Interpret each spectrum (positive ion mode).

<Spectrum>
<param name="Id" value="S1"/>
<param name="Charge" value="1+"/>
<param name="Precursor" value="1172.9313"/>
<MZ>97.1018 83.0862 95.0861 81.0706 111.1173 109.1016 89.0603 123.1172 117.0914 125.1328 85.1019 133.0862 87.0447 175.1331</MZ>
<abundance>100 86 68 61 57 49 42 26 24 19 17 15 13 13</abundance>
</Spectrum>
Fragments with one fitting formula: 133.0862 C6H13O3+, 125.1328 C9H17+, 123.1172 C9H15+, 117.0914 C6H13O2+, 111.1173 C8H15+, 109.1016 C8H13+, 97.1018 C7H13+, 95.0861 C7H11+, 89.0603 C4H9O2+, 87.0447 C4H7O2+, 85.1019 C6H13+, 83.0862 C6H11+, 81.0706 C6H9+. Possible markers: 89.0603 (polyethylene glycol unit). Retention time: 675 s.

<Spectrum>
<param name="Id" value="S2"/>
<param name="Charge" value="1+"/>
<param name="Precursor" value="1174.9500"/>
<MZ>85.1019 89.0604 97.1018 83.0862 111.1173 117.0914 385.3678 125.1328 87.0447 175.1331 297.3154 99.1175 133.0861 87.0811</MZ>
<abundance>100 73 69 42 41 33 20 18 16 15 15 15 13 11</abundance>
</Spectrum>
Fragments with one fitting formula: 133.0861 C6H13O3+, 125.1328 C9H17+, 117.0914 C6H13O2+, 111.1173 C8H15+, 99.1175 C7H15+, 97.1018 C7H13+, 89.0604 C4H9O2+, 87.0811 C5H11O+, 87.0447 C4H7O2+, 85.1019 C6H13+, 83.0862 C6H11+. Possible markers: 89.0604 (polyethylene glycol unit). Retention time: 811 s.

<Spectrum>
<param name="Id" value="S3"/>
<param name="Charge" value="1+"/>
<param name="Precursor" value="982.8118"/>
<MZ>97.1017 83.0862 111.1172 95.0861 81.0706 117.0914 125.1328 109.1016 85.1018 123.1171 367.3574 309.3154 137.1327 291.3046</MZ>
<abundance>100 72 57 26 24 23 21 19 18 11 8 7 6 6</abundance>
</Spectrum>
Fragments with one fitting formula: 137.1327 C10H17+, 125.1328 C9H17+, 123.1171 C9H15+, 117.0914 C6H13O2+, 111.1172 C8H15+, 109.1016 C8H13+, 97.1017 C7H13+, 95.0861 C7H11+, 85.1018 C6H13+, 83.0862 C6H11+, 81.0706 C6H9+. Retention time: 731 s.

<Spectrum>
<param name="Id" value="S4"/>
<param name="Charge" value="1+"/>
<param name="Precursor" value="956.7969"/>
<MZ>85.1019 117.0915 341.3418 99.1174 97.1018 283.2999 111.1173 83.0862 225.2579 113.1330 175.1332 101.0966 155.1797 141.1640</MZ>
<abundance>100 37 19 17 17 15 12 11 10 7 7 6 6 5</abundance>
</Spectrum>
Likely formula C52H106O13 ([M+NH4]+, ion C52H110NO13+). Retention time: 733 s.
Fragment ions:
  341.3418 C22H45O2+
  283.2999 C19H39O+
  225.2579 C16H33+
  175.1332 C9H19O3+
  155.1797 C11H23+
  141.1640 C10H21+
  117.0915 C6H13O2+
  113.1330 C8H17+
  111.1173 C8H15+
  101.0966 C6H13O+
  99.1174 C7H15+
  97.1018 C7H13+
  85.1019 C6H13+
  83.0862 C6H11+
Structure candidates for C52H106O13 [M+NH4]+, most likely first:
  CCCCCCCCCCCCCCCCOCC(C)OCC(C)OCC(C)OCC(C)OCC(C)OCC(C)OCC(C)OCC(C)OCC(C)OCC(C)OCC(C)OCC(C)O (in silico), p=18%
  not listed, p=82%

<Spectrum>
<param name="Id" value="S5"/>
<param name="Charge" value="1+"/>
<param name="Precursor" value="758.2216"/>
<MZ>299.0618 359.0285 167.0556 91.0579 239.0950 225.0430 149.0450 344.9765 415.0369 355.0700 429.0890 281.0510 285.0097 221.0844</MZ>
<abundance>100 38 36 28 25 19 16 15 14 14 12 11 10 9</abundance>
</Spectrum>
Fragments with one fitting formula: 149.0450 C5H9O5+. Retention time: 769 s.

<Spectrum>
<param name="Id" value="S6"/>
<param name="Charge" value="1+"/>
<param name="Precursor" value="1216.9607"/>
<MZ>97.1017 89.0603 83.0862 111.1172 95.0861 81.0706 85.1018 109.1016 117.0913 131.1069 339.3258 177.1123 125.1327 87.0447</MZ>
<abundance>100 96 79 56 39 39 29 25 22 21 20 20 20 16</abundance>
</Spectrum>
Fragments with one fitting formula: 131.1069 C7H15O2+, 125.1327 C9H17+, 117.0913 C6H13O2+, 111.1172 C8H15+, 109.1016 C8H13+, 97.1017 C7H13+, 95.0861 C7H11+, 89.0603 C4H9O2+, 87.0447 C4H7O2+, 85.1018 C6H13+, 83.0862 C6H11+, 81.0706 C6H9+. Possible markers: 89.0603 (polyethylene glycol unit). Retention time: 644 s.

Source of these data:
Sample origin: Mus musculus
Instrument: Q Exactive
Preparation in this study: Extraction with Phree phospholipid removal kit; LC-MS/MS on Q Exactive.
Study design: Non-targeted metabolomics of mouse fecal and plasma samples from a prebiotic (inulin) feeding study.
Treatment: inulin prebiotic
Extract: Phree phospholipid removal kit
Material: plasma
Title: Plasma and Fecal Samples
Tags: metabolomics, plasma
